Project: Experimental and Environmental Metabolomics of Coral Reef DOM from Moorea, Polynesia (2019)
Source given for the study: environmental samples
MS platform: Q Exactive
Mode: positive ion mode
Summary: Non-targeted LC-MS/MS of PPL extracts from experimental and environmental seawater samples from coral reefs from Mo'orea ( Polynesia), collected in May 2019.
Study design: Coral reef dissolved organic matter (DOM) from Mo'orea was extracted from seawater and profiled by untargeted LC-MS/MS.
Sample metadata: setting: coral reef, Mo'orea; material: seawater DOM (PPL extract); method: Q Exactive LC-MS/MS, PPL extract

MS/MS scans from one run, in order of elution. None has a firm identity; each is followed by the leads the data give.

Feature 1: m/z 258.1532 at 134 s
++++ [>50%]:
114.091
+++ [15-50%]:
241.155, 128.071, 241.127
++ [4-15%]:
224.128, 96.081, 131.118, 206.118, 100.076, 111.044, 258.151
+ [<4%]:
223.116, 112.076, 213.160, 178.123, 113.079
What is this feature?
Best ion formula, uncertain: C12H21N2O4+. The selected precursor is its M+1 isotope peak.

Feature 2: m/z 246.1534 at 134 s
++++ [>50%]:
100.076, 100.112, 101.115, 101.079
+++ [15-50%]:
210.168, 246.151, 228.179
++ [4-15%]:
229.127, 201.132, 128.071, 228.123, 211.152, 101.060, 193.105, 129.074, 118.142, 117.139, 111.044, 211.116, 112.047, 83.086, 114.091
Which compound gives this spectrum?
Precursor loses NH3 to 229.127, CH3NO to 201.132. By mass alone: 128.071 C6H10NO2+, 101.060 C5H9O2+, 100.112 C6H14N+, 100.076 C5H10NO+. No confident formula. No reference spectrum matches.

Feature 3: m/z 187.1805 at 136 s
++++ [>50%]:
100.112 [C6H14N+ (C4H9NO lost)], 187.181 [C10H23N2O+ (precursor)]
+++ [15-50%]:
170.118, 114.091 [C6H12NO+ (C4H11N lost)], 142.123 [C8H16NO+ (C2H7N lost)], 117.139 [C6H17N2+ (C4H6O lost)], 170.154 [C10H20NO+ (NH3 lost)]
++ [4-15%]:
100.076 [C5H10NO+ (C5H13N lost)], 111.044
+ [<4%]:
95.086, 83.086, 123.080, 128.071, 81.070, 169.086, 109.065, 145.134, 151.076, 141.091, 127.076, 128.107
What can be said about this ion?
Best ion formula, uncertain: C10H23N2O+. Another ion of the same compound would help confirm this.

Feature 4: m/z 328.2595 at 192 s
++++ [>50%]:
244.202 [C12H26N3O2+ (C5H8O lost)], 100.112 [C6H14N+]
+++ [15-50%]:
328.258 [C17H34N3O3+ (precursor)], 209.165 [C12H21N2O+ (C5H13NO2 lost)], 227.176 [C12H23N2O2+ (C5H11NO lost)]
++ [4-15%]:
85.065 [C5H9O+], 99.044 [C5H7O2+], 311.114, 293.103, 310.249 [C17H32N3O2+ (H2O lost)], 310.129, 103.039 [C4H7O3+], 89.060, 247.096, 292.118, 275.092, 265.105
+ [<4%]:
293.139, 117.139, 128.071, 275.128, 219.101
Identity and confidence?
Likely formula C17H33N3O3 ([M+H]+, ion C17H34N3O3+).

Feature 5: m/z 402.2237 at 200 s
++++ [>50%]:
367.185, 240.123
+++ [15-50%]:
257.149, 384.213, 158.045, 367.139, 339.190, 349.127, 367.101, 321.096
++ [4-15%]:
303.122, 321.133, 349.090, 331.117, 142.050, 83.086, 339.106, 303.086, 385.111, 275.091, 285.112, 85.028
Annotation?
Precursor loses H2O to 384.213. By mass alone: 158.045 C6H8NO4+, 142.050 C6H8NO3+, 85.028 C4H5O2+, 83.086 C6H11+. No confident formula. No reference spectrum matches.

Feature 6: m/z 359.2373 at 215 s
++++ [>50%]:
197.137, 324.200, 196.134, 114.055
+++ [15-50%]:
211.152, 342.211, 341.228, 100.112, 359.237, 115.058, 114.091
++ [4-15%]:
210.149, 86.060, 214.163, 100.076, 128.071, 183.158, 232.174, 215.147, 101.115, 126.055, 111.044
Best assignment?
Best ion formula, uncertain: C17H32N3O5+. The selected precursor is its M+1 isotope peak.

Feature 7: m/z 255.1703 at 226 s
++++ [>50%]:
128.107 [C7H14NO+ (C6H9NO2 lost)], 83.086 [C6H11+ (C7H12N2O3 lost)], 219.113
+++ [15-50%]:
255.170 [C13H23N2O3+ (precursor)], 96.081 [C6H10N+ (C7H13NO3 lost)], 223.144 [C12H19N2O2+ (CH4O lost)]
++ [4-15%]:
227.176 [C12H23N2O2+ (CO lost)], 100.112 [C6H14N+ (C7H9NO3 lost)], 142.050 [C6H8NO3+ (C7H15N lost)], 213.160 [C11H21N2O2+ (C2H2O lost)], 196.133 [C11H18NO2+ (C2H5NO lost)], 177.103 [C10H13N2O+ (C3H10O2 lost)], 181.134 [C10H17N2O+ (C3H6O2 lost)], 237.160 [C13H21N2O2+ (H2O lost)], 191.105
+ [<4%]:
210.112, 145.134, 237.124, 126.055, 163.075, 98.096, 237.113
Annotation?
Best ion formula, uncertain: C13H23N2O3+. Another ion of the same compound would help confirm this.

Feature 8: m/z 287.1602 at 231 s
++++ [>50%]:
142.123 [C8H16NO+ (C5H7NO4 lost)], 114.091 [C6H12NO+ (C7H11NO4 lost)], 269.186
+++ [15-50%]:
100.112 [C6H14N+ (C7H9NO5 lost)], 210.149 [C12H20NO2+ (CH3NO3 lost)]
++ [4-15%]:
228.159 [C12H22NO3+ (CHNO2 lost)], 159.149 [C8H19N2O+ (C5H4O4 lost)], 83.086 [C6H11+], 242.139 [C12H20NO4+ (CH3NO lost)], 182.154 [C11H20NO+ (C2H3NO4 lost)]
+ [<4%]:
214.144, 156.102, 111.044, 241.191, 128.071, 96.081
Which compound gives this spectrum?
Likely formula C13H22N2O5 ([M+H]+, ion C13H23N2O5+).

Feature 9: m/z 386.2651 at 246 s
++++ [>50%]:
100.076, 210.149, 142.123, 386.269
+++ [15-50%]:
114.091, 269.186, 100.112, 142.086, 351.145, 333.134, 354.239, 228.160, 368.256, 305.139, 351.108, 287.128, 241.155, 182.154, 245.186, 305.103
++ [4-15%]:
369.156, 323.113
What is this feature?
Precursor loses CH4O to 354.239. Tentative formulas, best first: C19H36N3O5+ (score 0.88, explains 67%). If right, neutral C19H35N3O5, [M+H]+. Assuming C19H36N3O5+: main product ions: 354.239 C18H32N3O4+, 269.186 C14H25N2O3+, 245.186 C12H25N2O3+, 241.155 C12H21N2O3+, 228.160 C12H22NO3+, 210.149 C12H20NO2+, 182.154 C11H20NO+, 142.123 C8H16NO+, 142.086 C7H12NO2+, 114.091 C6H12NO+, 100.112 C6H14N+, 100.076 C5H10NO+. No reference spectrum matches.

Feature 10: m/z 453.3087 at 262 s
++++ [>50%]:
435.333, 209.165 [C12H21N2O+], 322.249 [C18H32N3O2+ (C5H9NO3 lost)], 114.091 [C6H12NO+]
+++ [15-50%]:
96.081 [C6H10N+], 226.191 [C12H24N3O+], 228.159 [C12H22NO3+]
++ [4-15%]:
113.107 [C6H13N2+], 227.175 [C12H23N2O2+], 340.260 [C18H34N3O3+ (C5H7NO2 lost)], 210.149 [C12H20NO2+], 339.275 [C18H35N4O2+ (C5H6O3 lost)]
+ [<4%]:
321.265, 208.181
Which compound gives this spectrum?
Best ion formula, uncertain: C23H41N4O5+. This scan alone may not settle the call.

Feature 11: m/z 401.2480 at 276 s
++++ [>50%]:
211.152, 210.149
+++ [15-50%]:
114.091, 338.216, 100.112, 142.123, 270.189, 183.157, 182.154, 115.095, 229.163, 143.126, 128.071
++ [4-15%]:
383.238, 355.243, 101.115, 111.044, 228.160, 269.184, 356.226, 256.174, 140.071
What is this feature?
Precursor loses H2O to 383.238, CH2O2 to 355.243. By mass alone: 142.123 C8H16NO+, 140.071 C7H10NO2+, 128.071 C6H10NO2+, 114.091 C6H12NO+, 111.044 C6H7O2+, 100.112 C6H14N+. No confident formula. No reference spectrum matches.

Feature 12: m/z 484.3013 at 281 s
++++ [>50%]:
210.149 [C12H20NO2+]
+++ [15-50%]:
240.123 [C12H18NO4+], 484.302 [C24H42N3O7+ (precursor)], 466.291 [C24H40N3O6+ (H2O lost)], 337.212 [C18H29N2O4+ (C6H13NO3 lost)], 182.154 [C11H20NO+], 112.076 [C6H10NO+], 228.160 [C12H22NO3+], 100.112 [C6H14N+], 245.186 [C12H25N2O3+], 128.071 [C6H10NO2+]
++ [4-15%]:
339.228 [C18H31N2O4+ (C6H11NO3 lost)], 222.113 [C12H16NO3+], 355.222 [C18H31N2O5+ (C6H11NO2 lost)], 453.344, 140.071 [C7H10NO2+], 111.044 [C6H7O2+], 209.165 [C12H21N2O+], 227.176 [C12H23N2O2+], 467.324, 194.117 [C11H16NO2+], 95.049 [C6H7O+]
What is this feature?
Best ion formula, uncertain: C24H42N3O7+.

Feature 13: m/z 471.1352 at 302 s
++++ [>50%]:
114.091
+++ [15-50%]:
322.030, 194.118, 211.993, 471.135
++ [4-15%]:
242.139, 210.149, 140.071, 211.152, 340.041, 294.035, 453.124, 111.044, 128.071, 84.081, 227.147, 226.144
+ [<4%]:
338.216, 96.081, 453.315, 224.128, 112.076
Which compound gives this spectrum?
By mass alone: 140.071 C7H10NO2+, 128.071 C6H10NO2+, 114.091 C6H12NO+, 111.044 C6H7O2+. Tentative formulas, best first: C21H28ClN2O6S+ (score 0.24, explains 90%). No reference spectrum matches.

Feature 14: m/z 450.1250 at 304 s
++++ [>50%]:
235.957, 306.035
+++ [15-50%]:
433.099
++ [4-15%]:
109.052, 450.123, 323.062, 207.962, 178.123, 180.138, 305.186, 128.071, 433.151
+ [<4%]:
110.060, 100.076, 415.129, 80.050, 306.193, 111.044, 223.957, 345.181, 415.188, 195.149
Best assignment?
Precursor loses NH3 to 433.099. Tentative formulas, best first: C21H25ClN3O4S+ (score 0.66, explains 91%). Assuming C21H25ClN3O4S+: fragment formulas: 433.099 C21H22ClN2O4S+, 323.062 C15H16ClN2O2S+, 306.035 C15H13ClNO2S+, 180.138 C11H18NO+, 178.123 C11H16NO+, 128.071 C6H10NO2+, 109.052 C3H10ClN2+. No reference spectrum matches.

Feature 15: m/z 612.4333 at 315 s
++++ [>50%]:
612.434 [C31H58N5O7+ (precursor)], 210.149 [C12H20NO2+], 114.091 [C6H12NO+], 128.107 [C7H14NO+]
+++ [15-50%]:
255.170 [C13H23N2O3+], 371.302 [C19H39N4O3+], 100.112 [C6H14N+], 209.165 [C12H21N2O+], 481.339 [C25H45N4O5+ (C6H13NO2 lost)], 358.270 [C18H36N3O4+], 83.086 [C6H11+], 337.212 [C18H29N2O4+], 182.154 [C11H20NO+], 594.425
++ [4-15%]:
228.160 [C12H22NO3+], 227.176 [C12H23N2O2+], 354.276 [C19H36N3O3+], 128.071 [C6H10NO2+], 341.243 [C18H33N2O4+], 336.229 [C18H30N3O3+], 355.222 [C18H31N2O5+], 226.192 [C12H24N3O+]
Which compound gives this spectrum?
Likely formula C31H57N5O7 ([M+H]+, ion C31H58N5O7+).

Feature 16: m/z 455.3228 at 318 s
++++ [>50%]:
198.149 [C11H20NO2+], 96.081 [C6H10N+], 240.171 [C12H22N3O2+]
+++ [15-50%]:
97.065 [C6H9O+], 170.154 [C10H20NO+], 310.249 [C17H32N3O2+ (C6H11NO3 lost)], 224.128 [C12H18NO3+], 215.176 [C11H23N2O2+], 128.071 [C6H10NO2+], 210.149 [C12H20NO2+]
++ [4-15%]:
145.097 [C6H13N2O2+], 241.155 [C12H21N2O3+], 420.175, 114.091 [C6H12NO+], 100.112 [C6H14N+], 223.145 [C12H19N2O2+], 455.325 [C23H43N4O5+ (precursor)], 111.044 [C6H7O2+], 311.233 [C17H31N2O3+ (C6H12N2O2 lost)], 100.076 [C5H10NO+], 402.161, 438.189
Annotation?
Best ion formula, uncertain: C23H43N4O5+.

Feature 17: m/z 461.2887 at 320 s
++++ [>50%]:
210.149 [C12H20NO2+], 218.094 [C10H17ClNO2+]
+++ [15-50%]:
461.289 [C22H42ClN4O4+ (precursor)], 190.099 [C9H17ClNO+], 444.262 [C22H39ClN3O4+ (NH3 lost)], 182.154 [C11H20NO+], 100.112 [C6H14N+], 317.199 [C16H30ClN2O2+ (C6H12N2O2 lost)], 244.202 [C12H26N3O2+], 337.212, 334.226 [C16H33ClN3O2+ (C6H9NO2 lost)], 227.175 [C12H23N2O2+]
++ [4-15%]:
209.165 [C12H21N2O+], 128.071 [C6H10NO2+], 228.160 [C12H22NO3+], 111.044, 354.239 [C18H32N3O4+ (C4H10ClN lost)], 91.031 [C4H8Cl+], 108.057 [C4H11ClN+], 443.278 [C22H40ClN4O3+ (H2O lost)], 100.076 [C5H10NO+], 336.228
Annotation?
Likely formula C22H41ClN4O4 ([M+H]+, ion C22H42ClN4O4+).

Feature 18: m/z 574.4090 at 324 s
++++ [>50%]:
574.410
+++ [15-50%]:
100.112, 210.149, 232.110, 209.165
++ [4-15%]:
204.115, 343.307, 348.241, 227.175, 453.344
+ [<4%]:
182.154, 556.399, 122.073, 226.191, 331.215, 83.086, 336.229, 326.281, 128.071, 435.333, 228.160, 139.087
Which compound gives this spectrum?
Precursor loses H2O to 556.399. By mass alone: 128.071 C6H10NO2+, 100.112 C6H14N+, 83.086 C6H11+. No confident formula. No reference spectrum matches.

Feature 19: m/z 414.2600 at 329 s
++++ [>50%]:
210.149 [C12H20NO2+], 142.123 [C8H16NO+]
+++ [15-50%]:
100.112 [C6H14N+], 114.091 [C6H12NO+], 269.186 [C14H25N2O3+ (C6H11NO3 lost)], 182.154 [C11H20NO+], 256.154 [C13H22NO4+ (C7H14N2O2 lost)], 224.128 [C12H18NO3+ (C8H18N2O3 lost)], 228.160 [C12H22NO3+ (C8H14N2O3 lost)], 129.091 [C7H13O2+], 337.212 [C18H29N2O4+ (C2H7NO2 lost)], 96.081 [C6H10N+]
++ [4-15%]:
206.118 [C12H16NO2+], 128.071 [C6H10NO2+], 242.175 [C13H24NO3+ (C7H12N2O3 lost)], 111.044 [C6H7O2+], 369.238 [C19H33N2O5+ (CH3NO lost)], 159.149 [C8H19N2O+], 396.286, 255.170 [C13H23N2O3+ (C7H13NO3 lost)], 227.175 [C12H23N2O2+ (C8H13NO4 lost)], 382.232
Best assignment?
Likely formula C20H35N3O6 ([M+H]+, ion C20H36N3O6+).

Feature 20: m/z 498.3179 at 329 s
++++ [>50%]:
210.149 [C12H20NO2+], 498.318 [C25H44N3O7+ (precursor)]
+++ [15-50%]:
240.123 [C12H18NO4+], 259.202 [C13H27N2O3+], 100.112 [C6H14N+], 182.154 [C11H20NO+], 112.076 [C6H10NO+], 337.212 [C18H29N2O4+ (C7H15NO3 lost)], 466.348, 369.239 [C19H33N2O5+ (C6H11NO2 lost)], 466.291 [C24H40N3O6+ (CH4O lost)], 128.071 [C6H10NO2+]
++ [4-15%]:
242.175 [C13H24NO3+], 222.113 [C12H16NO3+], 111.044 [C6H7O2+], 228.160 [C12H22NO3+], 339.228 [C18H31N2O4+ (C7H13NO3 lost)], 140.071 [C7H10NO2+], 227.175 [C12H23N2O2+], 112.112 [C7H14N+], 209.165 [C12H21N2O+], 95.049 [C6H7O+]
Identity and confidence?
Likely formula C25H43N3O7 ([M+H]+, ion C25H44N3O7+).

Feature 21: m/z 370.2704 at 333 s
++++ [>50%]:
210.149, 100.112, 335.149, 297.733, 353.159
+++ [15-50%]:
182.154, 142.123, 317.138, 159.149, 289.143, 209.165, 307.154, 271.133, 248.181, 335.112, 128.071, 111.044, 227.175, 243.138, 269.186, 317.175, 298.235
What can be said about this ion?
By mass alone: 159.149 C8H19N2O+, 142.123 C8H16NO+, 128.071 C6H10NO2+, 111.044 C6H7O2+, 100.112 C6H14N+. No confident formula. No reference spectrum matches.

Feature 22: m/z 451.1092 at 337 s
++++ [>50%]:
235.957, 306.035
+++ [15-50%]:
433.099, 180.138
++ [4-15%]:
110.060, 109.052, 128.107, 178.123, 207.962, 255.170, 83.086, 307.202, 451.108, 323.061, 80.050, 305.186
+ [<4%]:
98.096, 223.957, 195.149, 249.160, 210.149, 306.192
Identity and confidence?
Precursor loses H2O to 433.099. By mass alone: 128.107 C7H14NO+, 110.060 C6H8NO+, 83.086 C6H11+. Tentative formulas, best first: C21H24ClN2O5S+ (score 0.47, explains 93%). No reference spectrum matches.
